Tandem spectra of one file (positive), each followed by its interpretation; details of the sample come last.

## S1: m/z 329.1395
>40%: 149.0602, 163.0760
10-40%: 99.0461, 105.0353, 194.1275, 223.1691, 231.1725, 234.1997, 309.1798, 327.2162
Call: Best ion formula, uncertain: C19H21O5+. Retention time: 347 s.

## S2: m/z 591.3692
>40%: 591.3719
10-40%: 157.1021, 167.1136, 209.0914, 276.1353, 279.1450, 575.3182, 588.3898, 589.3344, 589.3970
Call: Best ion formula, uncertain: C28H56NaO11+. Another ion of the same compound would help confirm this. Retention time: 341 s.

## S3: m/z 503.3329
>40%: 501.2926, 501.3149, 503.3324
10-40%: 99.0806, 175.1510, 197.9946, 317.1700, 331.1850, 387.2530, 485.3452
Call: Best ion formula, uncertain: C28H48NaO6+. This scan alone may not settle the call. Retention time: 347 s.

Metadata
Sample origin: Homo sapiens
MS platform: maXis
Preparation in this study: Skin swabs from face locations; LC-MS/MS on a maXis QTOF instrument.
Sample: treatment: Colgate facial cleanser; material: facial skin swab; time: day 1, 8 hours after first use
Project: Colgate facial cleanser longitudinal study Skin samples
Tags: Facial cleanser, skin, temporal
